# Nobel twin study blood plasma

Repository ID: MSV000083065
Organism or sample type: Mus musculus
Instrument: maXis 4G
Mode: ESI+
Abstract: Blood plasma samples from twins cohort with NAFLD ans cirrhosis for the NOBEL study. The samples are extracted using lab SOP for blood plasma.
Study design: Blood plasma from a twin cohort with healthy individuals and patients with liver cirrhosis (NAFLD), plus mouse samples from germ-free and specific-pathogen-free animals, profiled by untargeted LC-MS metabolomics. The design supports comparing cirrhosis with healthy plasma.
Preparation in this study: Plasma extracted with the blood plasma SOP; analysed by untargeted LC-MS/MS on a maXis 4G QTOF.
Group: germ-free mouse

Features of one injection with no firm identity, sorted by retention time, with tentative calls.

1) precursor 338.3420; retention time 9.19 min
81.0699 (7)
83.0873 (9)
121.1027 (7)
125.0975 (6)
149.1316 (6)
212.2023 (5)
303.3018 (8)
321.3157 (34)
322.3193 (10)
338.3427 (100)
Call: The ion is C22H44NO+.

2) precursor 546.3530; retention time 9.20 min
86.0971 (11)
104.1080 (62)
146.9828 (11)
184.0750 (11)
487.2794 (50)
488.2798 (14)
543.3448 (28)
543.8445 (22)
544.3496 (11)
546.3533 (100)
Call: A weak lead: LPC 18:0, C26H54NO7P, [M+Na]+.

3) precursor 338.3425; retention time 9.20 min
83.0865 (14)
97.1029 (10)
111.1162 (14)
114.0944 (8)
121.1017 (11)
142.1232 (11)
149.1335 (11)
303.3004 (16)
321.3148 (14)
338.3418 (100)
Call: The ion is C22H44NO+.

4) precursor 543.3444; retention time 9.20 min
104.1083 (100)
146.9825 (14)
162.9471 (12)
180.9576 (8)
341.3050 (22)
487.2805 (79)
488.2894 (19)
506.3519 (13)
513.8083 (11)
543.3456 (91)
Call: Tentative composition C27H53NaO7P+. Another ion of the same compound would help confirm this.

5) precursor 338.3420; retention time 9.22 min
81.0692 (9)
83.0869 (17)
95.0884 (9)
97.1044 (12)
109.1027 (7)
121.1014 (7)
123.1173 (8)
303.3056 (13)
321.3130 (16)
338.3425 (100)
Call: The ion is C22H44NO+.

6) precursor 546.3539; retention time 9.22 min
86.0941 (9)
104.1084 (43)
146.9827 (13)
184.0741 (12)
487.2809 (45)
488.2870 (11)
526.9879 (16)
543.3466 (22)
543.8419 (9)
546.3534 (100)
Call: Probably LPC 18:0, C26H54NO7P, as [M+Na]+.

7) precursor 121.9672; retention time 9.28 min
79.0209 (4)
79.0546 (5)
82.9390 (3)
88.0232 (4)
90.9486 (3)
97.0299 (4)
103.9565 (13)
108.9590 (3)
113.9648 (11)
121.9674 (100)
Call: Reads as inorganic or metal-containing ion. Estimated probability 0.80.

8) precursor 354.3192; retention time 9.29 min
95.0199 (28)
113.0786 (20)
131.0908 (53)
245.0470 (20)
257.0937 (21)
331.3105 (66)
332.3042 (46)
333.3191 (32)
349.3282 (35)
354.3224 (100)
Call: No formula scored well. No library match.

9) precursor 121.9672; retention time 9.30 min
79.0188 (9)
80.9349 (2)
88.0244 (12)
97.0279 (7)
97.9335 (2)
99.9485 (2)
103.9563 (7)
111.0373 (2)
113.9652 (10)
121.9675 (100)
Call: Reads as inorganic or metal-containing ion. Estimated probability 0.80.

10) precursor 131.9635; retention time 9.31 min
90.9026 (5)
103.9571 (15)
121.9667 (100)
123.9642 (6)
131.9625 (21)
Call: Reads as inorganic or metal-containing ion. Estimated probability 0.80.

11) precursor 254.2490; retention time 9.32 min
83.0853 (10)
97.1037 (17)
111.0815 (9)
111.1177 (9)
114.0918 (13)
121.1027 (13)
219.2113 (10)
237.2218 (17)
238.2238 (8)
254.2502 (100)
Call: Losses from the precursor: NH3 to 237.2218, H2O + NH3 to 219.2113. No formula scored well. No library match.

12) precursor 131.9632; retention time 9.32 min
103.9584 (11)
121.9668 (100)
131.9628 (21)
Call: Reads as inorganic or metal-containing ion. Estimated probability 0.80.

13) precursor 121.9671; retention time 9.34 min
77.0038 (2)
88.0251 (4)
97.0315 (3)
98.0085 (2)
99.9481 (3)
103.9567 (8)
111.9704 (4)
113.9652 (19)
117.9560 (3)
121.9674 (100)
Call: Reads as inorganic or metal-containing ion. Estimated probability 0.80.

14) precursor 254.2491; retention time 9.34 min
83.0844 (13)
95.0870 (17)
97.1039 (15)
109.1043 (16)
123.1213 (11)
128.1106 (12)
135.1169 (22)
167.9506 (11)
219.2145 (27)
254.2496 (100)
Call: No formula scored well. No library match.

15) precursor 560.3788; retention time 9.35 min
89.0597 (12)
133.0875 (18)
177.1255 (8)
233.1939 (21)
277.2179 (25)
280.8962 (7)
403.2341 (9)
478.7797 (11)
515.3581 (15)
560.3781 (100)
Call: Losses from the precursor: CH3NO to 515.3581. No formula scored well. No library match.

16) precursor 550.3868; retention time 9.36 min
104.1081 (34)
115.9728 (7)
124.9986 (7)
133.9715 (9)
166.0601 (8)
184.0754 (84) <C12H10NO+>
480.9951 (8)
527.9948 (8)
532.3708 (15)
550.3840 (100) <precursor>
Call: Probably LPC 20:1, C28H56NO7P, as [M+H]+. Estimated probability 0.75.

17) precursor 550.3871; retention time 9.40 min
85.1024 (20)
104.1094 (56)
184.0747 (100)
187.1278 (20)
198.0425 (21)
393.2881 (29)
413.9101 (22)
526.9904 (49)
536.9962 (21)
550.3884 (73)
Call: The ion is C28H57NO7P+. Some main peaks are unassigned, so the spectrum may be mixed.

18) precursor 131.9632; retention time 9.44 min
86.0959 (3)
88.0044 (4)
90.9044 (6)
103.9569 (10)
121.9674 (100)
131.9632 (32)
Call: Reads as inorganic or metal-containing ion. Estimated probability 0.80.

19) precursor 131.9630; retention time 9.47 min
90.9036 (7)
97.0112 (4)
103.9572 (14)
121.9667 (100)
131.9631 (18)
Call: Reads as inorganic or metal-containing ion. Estimated probability 0.80.

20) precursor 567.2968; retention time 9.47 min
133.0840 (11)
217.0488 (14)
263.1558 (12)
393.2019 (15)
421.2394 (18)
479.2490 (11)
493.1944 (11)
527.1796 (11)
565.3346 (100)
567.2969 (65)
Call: Losses from the precursor: C6H10O4 to 421.2394. No formula scored well. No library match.

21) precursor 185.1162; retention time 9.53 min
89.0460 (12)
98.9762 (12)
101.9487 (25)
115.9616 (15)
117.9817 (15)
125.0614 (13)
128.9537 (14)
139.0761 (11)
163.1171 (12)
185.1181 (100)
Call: Tentative composition C10H17O3+. This spectrum alone may not be enough to confirm it. Some main peaks are unassigned, so the spectrum may be mixed.

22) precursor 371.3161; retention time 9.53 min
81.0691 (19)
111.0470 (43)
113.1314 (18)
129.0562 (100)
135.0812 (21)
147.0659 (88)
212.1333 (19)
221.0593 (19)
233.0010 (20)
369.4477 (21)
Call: Tentative composition C22H43O4+. Some main peaks are unassigned, so the spectrum may be mixed.

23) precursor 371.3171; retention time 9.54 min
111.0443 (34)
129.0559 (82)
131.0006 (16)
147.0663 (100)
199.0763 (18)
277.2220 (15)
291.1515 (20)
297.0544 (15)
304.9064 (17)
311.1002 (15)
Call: Tentative composition C22H43O4+. A better scan would help confirm this. Some main peaks are unassigned, so the spectrum may be mixed.

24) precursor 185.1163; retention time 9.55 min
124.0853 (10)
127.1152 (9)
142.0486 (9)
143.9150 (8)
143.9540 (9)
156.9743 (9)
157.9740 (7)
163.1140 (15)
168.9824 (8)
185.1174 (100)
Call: Tentative composition C10H17O3+. This spectrum alone may not be enough to confirm it.

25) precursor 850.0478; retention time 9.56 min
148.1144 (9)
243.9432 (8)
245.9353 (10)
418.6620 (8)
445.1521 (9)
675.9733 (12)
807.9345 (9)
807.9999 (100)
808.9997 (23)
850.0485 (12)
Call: Losses from the precursor: C3H6 to 807.9999. No formula scored well. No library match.

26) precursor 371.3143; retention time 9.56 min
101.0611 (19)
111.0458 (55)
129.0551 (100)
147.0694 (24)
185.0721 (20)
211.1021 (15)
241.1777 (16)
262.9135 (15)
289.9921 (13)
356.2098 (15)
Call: Tentative composition C22H43O4+. A better scan would help confirm this. Some main peaks are unassigned, so the spectrum may be mixed.

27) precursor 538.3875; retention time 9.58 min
86.0946 (4)
104.1084 (34)
125.0015 (6)
184.0749 (62) <C12H10NO+>
185.0758 (4)
258.1131 (4)
356.3144 (4) <C21H42NO3+>
507.4982 (3)
520.3762 (11) <C27H55NO6P+ (H2O lost)>
538.3868 (100) <precursor>
Call: C27H57NO7P+; most likely C27H56NO7P as [M+H]+. No structure assigned. A better scan would help confirm this. Estimated probability 0.75.

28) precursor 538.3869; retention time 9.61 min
104.1086 (37)
179.0895 (4)
184.0741 (66) <C5H15NO4P+>
223.0620 (4)
235.1682 (5) <C15H23O2+>
258.1099 (7) <C8H21NO6P+>
341.1438 (4)
412.6678 (5)
520.3738 (5) <C27H55NO6P+ (H2O lost)>
538.3875 (100) <precursor>
Call: A weak lead: LPC 19:0, C27H56NO7P, [M+H]+. Estimated probability 0.67.

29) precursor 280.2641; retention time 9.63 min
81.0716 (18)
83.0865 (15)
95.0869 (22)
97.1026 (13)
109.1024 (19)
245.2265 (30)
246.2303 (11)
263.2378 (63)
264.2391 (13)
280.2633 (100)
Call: The ion is C18H34NO+. A better scan would help confirm this.

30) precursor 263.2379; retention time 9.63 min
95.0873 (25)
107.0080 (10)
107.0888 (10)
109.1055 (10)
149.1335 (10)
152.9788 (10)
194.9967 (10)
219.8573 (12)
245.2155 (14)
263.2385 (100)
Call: The ion is C18H31O+. A better scan would help confirm this.

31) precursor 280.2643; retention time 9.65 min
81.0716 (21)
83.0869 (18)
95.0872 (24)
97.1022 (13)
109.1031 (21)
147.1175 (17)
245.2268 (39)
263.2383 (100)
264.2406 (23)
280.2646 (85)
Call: Tentative composition C18H34NO+.

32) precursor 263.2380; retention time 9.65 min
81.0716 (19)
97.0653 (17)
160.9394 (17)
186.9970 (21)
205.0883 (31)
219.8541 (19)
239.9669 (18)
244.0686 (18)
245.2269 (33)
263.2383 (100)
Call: Tentative composition C18H31O+. A better scan would help confirm this. Some main peaks are unassigned, so the spectrum may be mixed.

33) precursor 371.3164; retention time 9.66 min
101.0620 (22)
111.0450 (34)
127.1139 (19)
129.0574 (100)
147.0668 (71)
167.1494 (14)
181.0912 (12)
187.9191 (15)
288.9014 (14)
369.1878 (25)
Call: Tentative composition C22H43O4+. Some main peaks are unassigned, so the spectrum may be mixed.

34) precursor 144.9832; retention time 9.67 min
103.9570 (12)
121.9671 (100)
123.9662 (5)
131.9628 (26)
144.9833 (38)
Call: Tentative composition C5H2N2NaS+. This spectrum alone may not be enough to confirm it. Some main peaks are unassigned, so the spectrum may be mixed.
